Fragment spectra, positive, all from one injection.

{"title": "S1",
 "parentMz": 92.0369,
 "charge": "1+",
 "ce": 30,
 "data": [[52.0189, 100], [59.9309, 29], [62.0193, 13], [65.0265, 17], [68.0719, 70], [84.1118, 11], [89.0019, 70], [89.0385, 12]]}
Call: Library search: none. No formula scored well. Losses from the precursor: HCN to 65.0265. tR 12.2 min.

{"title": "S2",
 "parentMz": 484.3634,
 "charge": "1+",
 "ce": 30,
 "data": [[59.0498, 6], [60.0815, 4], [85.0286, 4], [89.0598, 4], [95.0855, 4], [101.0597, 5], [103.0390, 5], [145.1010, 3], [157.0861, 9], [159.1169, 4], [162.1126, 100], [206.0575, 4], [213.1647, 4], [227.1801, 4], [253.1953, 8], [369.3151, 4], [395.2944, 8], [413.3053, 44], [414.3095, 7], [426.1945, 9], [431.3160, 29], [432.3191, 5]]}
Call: Best ion formula, uncertain: C27H50NO6+. Estimated probability 0.83. tR 12.2 min.
Peak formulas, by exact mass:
59.0498 C3H7O+
101.0597 C5H9O2+
103.0390 C4H7O3+
157.0861 C8H13O3+
159.1169 C12H15+
162.1126 C7H16NO3+
213.1647 C16H21+
253.1953 C19H25+
369.3151 C26H41O+ loss of CH9NO5
395.2944 C27H39O2+ loss of H11NO4
413.3053 C27H41O3+ loss of H9NO3
431.3160 C27H43O4+ loss of 2 H2O + NH3

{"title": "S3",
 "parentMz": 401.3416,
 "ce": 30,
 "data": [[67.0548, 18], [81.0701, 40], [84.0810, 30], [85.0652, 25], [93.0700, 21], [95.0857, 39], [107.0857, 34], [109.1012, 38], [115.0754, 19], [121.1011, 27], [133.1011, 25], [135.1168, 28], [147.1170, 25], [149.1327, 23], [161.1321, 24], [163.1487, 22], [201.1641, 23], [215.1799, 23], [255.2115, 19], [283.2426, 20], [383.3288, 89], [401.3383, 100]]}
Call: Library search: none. No formula scored well. By mass alone: 163.1487 C12H19+, 161.1321 C12H17+, 149.1327 C11H17+, 147.1170 C11H15+, 135.1168 C10H15+, 133.1011 C10H13+, 121.1011 C9H13+, 115.0754 C6H11O2+, 109.1012 C8H13+, 107.0857 C8H11+, 95.0857 C7H11+, 93.0700 C7H9+, 85.0652 C5H9O+, 84.0810 C5H10N+, 81.0701 C6H9+, 67.0548 C5H7+. tR 12.2 min.

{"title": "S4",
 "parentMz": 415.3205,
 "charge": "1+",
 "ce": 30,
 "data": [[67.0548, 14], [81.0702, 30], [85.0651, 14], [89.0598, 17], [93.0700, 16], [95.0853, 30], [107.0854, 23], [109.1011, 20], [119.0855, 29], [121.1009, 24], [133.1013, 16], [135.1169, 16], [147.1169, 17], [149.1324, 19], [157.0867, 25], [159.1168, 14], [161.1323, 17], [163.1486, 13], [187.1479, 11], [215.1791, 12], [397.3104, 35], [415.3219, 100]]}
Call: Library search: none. No formula scored well. Losses from the precursor: H2O to 397.3104. By mass alone: 163.1486 C12H19+, 161.1323 C12H17+, 159.1168 C12H15+, 149.1324 C11H17+, 147.1169 C11H15+, 135.1169 C10H15+, 133.1013 C10H13+, 121.1009 C9H13+, 119.0855 C9H11+, 109.1011 C8H13+, 107.0854 C8H11+, 95.0853 C7H11+, 93.0700 C7H9+, 89.0598 C4H9O2+, 85.0651 C5H9O+, 81.0702 C6H9+, 67.0548 C5H7+. tR 12.2 min.

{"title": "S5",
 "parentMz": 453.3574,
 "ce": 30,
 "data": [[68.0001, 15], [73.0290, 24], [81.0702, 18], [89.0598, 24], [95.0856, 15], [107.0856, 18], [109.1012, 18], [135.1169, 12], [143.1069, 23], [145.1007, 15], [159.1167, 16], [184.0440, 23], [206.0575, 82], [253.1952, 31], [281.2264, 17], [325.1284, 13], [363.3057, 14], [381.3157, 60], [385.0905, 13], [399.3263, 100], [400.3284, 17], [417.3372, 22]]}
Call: Likely 5beta-cholestane-3alpha,7alpha,12alpha,24,26-pentol, CC(CO)C(O)CCC(C)C1CCC2C3C(O)CC4CC(O)CCC4(C)C3CC(O)C12C or a close isomer (C27H48O5, [M+H]+). Likely class: Steroids and steroid derivatives. Estimated probability 0.85. tR 12.2 min.
Peak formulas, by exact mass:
73.0290 C3H5O2+
81.0702 C6H9+
95.0856 C7H11+
107.0856 C8H11+
109.1012 C8H13+
135.1169 C10H15+
143.1069 C8H15O2+
145.1007 C11H13+
159.1167 C12H15+
363.3057 C27H39+ loss of H10O5
381.3157 C27H41O+ loss of H8O4
399.3263 C27H43O2+ loss of 3 H2O
417.3372 C27H45O3+ loss of 2 H2O

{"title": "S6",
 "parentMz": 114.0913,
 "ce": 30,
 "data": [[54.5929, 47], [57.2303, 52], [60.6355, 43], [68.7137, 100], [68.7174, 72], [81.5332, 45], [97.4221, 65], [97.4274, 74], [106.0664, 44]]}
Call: Best ion formula, uncertain: C6H12NO+. This scan alone may not settle the call. Some main peaks are unassigned, so the spectrum may be mixed. tR 12.3 min.

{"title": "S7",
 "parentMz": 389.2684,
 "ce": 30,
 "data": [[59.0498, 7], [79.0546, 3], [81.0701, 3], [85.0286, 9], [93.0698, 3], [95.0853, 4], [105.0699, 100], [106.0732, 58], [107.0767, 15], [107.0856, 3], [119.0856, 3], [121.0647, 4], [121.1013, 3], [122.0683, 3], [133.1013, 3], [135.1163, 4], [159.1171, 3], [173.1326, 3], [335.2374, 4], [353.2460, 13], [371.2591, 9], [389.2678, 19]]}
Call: Ion formula C24H37O4+; adduct and structure open. Likely class: Steroids and steroid derivatives. This scan alone may not settle the call. Estimated probability 0.98. tR 12.3 min.
Peak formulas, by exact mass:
59.0498 C3H7O+
85.0286 C4H5O2+
105.0699 C8H9+
121.0647 C8H9O+
135.1163 C10H15+
335.2374 C24H31O+ loss of 3 H2O
353.2460 C24H33O2+ loss of 2 H2O
371.2591 C24H35O3+ loss of H2O
389.2678 precursor

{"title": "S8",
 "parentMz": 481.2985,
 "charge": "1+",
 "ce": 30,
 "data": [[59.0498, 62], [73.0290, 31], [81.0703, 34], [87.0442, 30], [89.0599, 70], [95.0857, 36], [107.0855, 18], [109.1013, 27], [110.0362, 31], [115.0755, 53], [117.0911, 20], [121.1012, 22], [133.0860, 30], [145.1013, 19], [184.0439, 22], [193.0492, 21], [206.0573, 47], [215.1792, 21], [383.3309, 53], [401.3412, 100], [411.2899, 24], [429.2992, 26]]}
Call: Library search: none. No formula scored well. Losses from the precursor: SO3 to 401.3412. By mass alone: 145.1013 C11H13+, 133.0860 C6H13O3+, 121.1012 C9H13+, 117.0911 C6H13O2+, 115.0755 C6H11O2+, 109.1013 C8H13+, 107.0855 C8H11+, 95.0857 C7H11+, 89.0599 C4H9O2+, 87.0442 C4H7O2+, 81.0703 C6H9+, 73.0290 C3H5O2+, 59.0498 C3H7O+. tR 12.2 min.

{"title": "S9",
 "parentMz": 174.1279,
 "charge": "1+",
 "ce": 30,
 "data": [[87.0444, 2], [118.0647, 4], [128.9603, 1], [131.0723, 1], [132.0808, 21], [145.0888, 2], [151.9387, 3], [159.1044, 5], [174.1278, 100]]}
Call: Likely 2,2,4-Trimethyl-1,2-dihydroquinoline, CC1=CC(C)(C)Nc2ccccc21 or a close isomer (C12H15N, [M+H]+). Estimated probability 0.86. tR 12.2 min.
Chance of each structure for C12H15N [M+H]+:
0.45 2,2,4-Trimethyl-1,2-dihydroquinoline, CC1=CC(C)(C)Nc2ccccc21
0.55 not listed
Peak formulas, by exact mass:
118.0647 C8H8N+ loss of C4H8
132.0808 C9H10N+ loss of C3H6
145.0888 C10H11N+•
159.1044 C11H13N+•
174.1278 precursor

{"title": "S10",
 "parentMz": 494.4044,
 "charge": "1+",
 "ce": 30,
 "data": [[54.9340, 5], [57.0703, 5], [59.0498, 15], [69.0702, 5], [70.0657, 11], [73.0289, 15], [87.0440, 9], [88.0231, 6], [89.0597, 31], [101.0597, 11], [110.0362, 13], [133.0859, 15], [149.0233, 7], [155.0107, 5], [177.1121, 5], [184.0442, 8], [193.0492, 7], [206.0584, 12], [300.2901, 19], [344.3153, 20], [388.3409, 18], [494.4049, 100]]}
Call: C26H56NO7+; most likely C26H55NO7 as [M+H]+. No structure assigned. This scan alone may not settle the call. Estimated probability 0.90. tR 12.1 min.
Chance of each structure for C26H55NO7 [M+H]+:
0.18 CCCCCCCCCCCCN(CCOCCOCCO)CCOCCOCCOCCO (in silico)
0.82 not listed
Peak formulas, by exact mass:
57.0703 C4H9+
59.0498 C3H7O+
69.0702 C5H9+
70.0657 C4H8N+
73.0289 C3H5O2+
87.0440 C4H7O2+
101.0597 C5H9O2+
110.0362 C6H6O2+•
184.0442 C4H10NO7+
300.2901 C18H38NO2+ loss of C8H18O5
344.3153 C20H42NO3+ loss of C6H14O4
388.3409 C22H46NO4+ loss of C4H10O3
494.4049 precursor

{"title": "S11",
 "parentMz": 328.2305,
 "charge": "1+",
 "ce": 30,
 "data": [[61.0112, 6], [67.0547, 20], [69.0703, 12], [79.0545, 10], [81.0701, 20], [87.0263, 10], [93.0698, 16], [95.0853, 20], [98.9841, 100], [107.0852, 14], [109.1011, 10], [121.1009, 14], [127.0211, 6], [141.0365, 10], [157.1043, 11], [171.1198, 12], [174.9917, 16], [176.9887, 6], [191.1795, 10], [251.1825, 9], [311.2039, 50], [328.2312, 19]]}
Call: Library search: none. No formula scored well. Losses from the precursor: NH3 to 311.2039. By mass alone: 121.1009 C9H13+, 109.1011 C8H13+, 107.0852 C8H11+, 95.0853 C7H11+, 93.0698 C7H9+, 81.0701 C6H9+, 79.0545 C6H7+, 69.0703 C5H9+, 67.0547 C5H7+. tR 12.3 min.

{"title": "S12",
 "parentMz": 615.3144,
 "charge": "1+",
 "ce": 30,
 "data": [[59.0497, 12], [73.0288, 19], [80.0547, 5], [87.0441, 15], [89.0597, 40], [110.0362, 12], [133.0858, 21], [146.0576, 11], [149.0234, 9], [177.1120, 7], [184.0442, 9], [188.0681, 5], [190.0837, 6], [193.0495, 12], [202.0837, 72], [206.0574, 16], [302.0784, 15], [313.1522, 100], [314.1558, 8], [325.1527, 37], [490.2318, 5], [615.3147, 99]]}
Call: [M+Na]+ of C33H44N4O6; best candidate, uncertain: Urobilinogen, CCC1=C(C)C(Cc2[nH]c(Cc3[nH]c(CC4NC(=O)C(C)=C4CC)c(C)c3CCC(=O)O)c(CCC(=O)O)c2C)NC1=O. Likely class: Tetrapyrroles and derivatives. This scan alone may not settle the call. Estimated probability 0.69. tR 12.3 min.
Chance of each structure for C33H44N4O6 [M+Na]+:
0.69 Urobilinogen, CCC1=C(C)C(Cc2[nH]c(Cc3[nH]c(CC4NC(=O)C(C)=C4CC)c(C)c3CCC(=O)O)c(CCC(=O)O)c2C)NC1=O
0.07 CCC1=C(C)C(Cc2[nH]c(Cc3[nH]c(CC4NC(=O)C(CC)=C4C)c(C)c3CCC(=O)O)c(CCC(=O)O)c2C)NC1=O
0.24 not listed
Peak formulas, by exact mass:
59.0497 C3H7O+
73.0288 C3H5O2+
87.0441 C4H7O2+
110.0362 C6H6O2+•
146.0576 C7H9NNaO+
149.0234 C8H5O3+
188.0681 C9H11NNaO2+
190.0837 C9H13NNaO2+
193.0495 C10H9O4+
202.0837 C10H13NNaO2+
206.0574 C12H9NNaO+
302.0784 C17H13NNaO3+
313.1522 C16H22N2NaO3+
325.1527 C17H22N2NaO3+
615.3147 precursor

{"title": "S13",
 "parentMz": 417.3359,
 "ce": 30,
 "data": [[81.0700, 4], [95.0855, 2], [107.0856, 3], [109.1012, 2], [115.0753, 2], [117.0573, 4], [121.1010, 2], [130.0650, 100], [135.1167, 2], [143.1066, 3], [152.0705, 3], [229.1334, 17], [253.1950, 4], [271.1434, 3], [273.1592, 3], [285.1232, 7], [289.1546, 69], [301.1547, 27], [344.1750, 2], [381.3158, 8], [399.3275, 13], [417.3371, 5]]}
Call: Ion formula C27H45O3+; adduct and structure open. This scan alone may not settle the call. Some main peaks are unassigned, so the spectrum may be mixed. tR 12.2 min.

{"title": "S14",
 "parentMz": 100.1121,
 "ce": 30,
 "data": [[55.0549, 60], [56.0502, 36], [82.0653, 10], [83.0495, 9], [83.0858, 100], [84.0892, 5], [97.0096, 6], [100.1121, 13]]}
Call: C6H14N+; most likely C6H13N as [M+H]+. No structure assigned. Estimated probability 0.81. The spectrum may be mixed. tR 12.2 min.
Chance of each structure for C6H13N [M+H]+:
0.12 Cyclohexylamine, NC1CCCCC1
0.04 2,2,3,3-tetramethylaziridine, CC1(C)NC1(C)C
0.84 not listed
Peak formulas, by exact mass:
55.0549 C4H7+ loss of C2H7N
56.0502 C3H6N+ loss of C3H8
83.0858 C6H11+ loss of NH3
100.1121 precursor

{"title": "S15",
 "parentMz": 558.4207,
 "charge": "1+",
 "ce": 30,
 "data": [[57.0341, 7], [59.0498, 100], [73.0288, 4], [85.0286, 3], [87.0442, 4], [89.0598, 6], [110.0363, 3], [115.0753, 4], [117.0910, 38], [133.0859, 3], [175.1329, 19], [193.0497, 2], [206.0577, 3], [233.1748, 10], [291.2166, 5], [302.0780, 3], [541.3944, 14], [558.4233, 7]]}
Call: [M+NH4]+ of C27H56O10, probably PPG (9), CC(O)COC(C)COC(C)COC(C)COC(C)COC(C)COC(C)COC(C)COC(C)CO. Likely class: Organooxygen compounds. Estimated probability 0.84. tR 12.3 min.
Chance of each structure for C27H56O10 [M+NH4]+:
0.84 PPG (9), CC(O)COC(C)COC(C)COC(C)COC(C)COC(C)COC(C)COC(C)COC(C)CO
0.16 not listed
Peak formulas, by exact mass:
57.0341 C3H5O+
59.0498 C3H7O+
89.0598 C4H9O2+ from *COC(C)CO
117.0910 C6H13O2+
175.1329 C9H19O3+
233.1748 C12H25O4+
291.2166 C15H31O5+
541.3944 C27H57O10+ loss of NH3
558.4233 precursor

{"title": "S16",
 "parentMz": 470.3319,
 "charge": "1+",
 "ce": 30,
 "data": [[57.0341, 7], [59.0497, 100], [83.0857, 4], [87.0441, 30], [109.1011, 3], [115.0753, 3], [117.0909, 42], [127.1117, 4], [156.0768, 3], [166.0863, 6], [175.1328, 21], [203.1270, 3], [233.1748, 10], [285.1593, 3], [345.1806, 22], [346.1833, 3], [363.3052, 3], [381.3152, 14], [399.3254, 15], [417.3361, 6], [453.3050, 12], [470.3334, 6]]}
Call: Best ion formula, uncertain: C22H48NO9+. Estimated probability 0.54. tR 12.3 min.
Peak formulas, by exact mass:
57.0341 C3H5O+
59.0497 C3H7O+
83.0857 C6H11+
87.0441 C4H7O2+
117.0909 C6H13O2+
127.1117 C8H15O+
166.0863 C9H12NO2+
175.1328 C9H19O3+
233.1748 C12H25O4+
453.3050 C22H45O9+ loss of NH3
470.3334 precursor

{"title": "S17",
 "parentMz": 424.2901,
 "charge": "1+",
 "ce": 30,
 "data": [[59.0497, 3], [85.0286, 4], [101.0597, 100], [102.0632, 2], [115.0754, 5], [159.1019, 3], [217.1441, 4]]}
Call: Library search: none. Formula candidates: C20H42NO8+ (94% of fragment height). If right, neutral C20H38O8, [M+NH4]+. If C20H42NO8+: main product ions: 115.0754 C6H11O2+, 101.0597 C5H9O2+. tR 12.3 min.

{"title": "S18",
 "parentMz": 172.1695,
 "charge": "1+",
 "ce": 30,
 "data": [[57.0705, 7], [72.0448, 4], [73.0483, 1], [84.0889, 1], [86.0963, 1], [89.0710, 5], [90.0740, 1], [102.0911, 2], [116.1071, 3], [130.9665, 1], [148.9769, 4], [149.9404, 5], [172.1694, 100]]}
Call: C10H22NO+; most likely C10H21NO as [M+H]+. No structure assigned. tR 12.3 min.

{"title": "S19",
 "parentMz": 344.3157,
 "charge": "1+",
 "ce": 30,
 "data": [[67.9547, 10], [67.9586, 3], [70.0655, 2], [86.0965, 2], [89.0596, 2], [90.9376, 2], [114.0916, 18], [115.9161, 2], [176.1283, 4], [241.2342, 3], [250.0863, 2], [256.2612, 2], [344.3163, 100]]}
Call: Best ion formula, uncertain: C20H42NO3+. Estimated probability 0.86. tR 12.2 min.
Chance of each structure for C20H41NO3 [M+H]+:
0.10 CCCC(C)(C)C(C)(C)OCCC(C)(C)OC(=O)C(C)(C)CCN
0.04 CCCC(C)(C)C(C)(C)OCCC(C)(C)OC(=O)CC(C)(C)CN
0.86 not listed
Peak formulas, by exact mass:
70.0655 C4H8N+
86.0965 C5H12N+
114.0916 C6H12NO+
176.1283 C8H18NO3+ loss of C12H24
344.3163 precursor

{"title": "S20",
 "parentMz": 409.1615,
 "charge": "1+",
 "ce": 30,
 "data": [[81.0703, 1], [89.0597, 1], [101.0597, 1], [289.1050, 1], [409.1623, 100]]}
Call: Best ion formula, uncertain: C22H26NaO6+. Estimated probability 0.81. tR 12.3 min.
Peak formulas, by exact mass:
81.0703 C6H9+
101.0597 C5H9O2+
289.1050 C14H18NaO5+ loss of C8H8O
409.1623 precursor

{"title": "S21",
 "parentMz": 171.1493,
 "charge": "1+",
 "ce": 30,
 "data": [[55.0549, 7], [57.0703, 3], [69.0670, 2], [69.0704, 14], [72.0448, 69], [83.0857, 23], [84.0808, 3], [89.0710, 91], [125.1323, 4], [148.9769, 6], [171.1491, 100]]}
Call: C9H19N2O+; most likely C9H18N2O as [M+H]+. No structure assigned. Estimated probability 0.90. tR 12.2 min.
Chance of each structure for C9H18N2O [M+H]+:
0.28 3-Cyclohexyl-1,1-dimethylurea, CN(C)C(=O)NC1CCCCC1
0.72 not listed
Peak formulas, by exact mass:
55.0549 C4H7+ loss of C5H12N2O
69.0704 C5H9+ loss of C4H10N2O
72.0448 C3H6NO+ loss of C6H13N
83.0857 C6H11+ loss of C3H8N2O
89.0710 C3H9N2O+ loss of C6H10
171.1491 precursor

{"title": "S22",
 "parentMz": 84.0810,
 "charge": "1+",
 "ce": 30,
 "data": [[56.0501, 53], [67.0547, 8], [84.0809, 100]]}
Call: C5H10N+; most likely C5H9N as [M+H]+. No structure assigned. Estimated probability 0.74. tR 12.2 min.
Chance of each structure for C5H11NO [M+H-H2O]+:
0.18 Prolinol, OCC1CCCN1
0.82 not listed
Peak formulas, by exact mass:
56.0501 C3H6N+ loss of C2H4
67.0547 C5H7+ loss of NH3
84.0809 precursor

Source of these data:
Mass spectrometer: Thermo Scientific Q Exactive Plus
Accession: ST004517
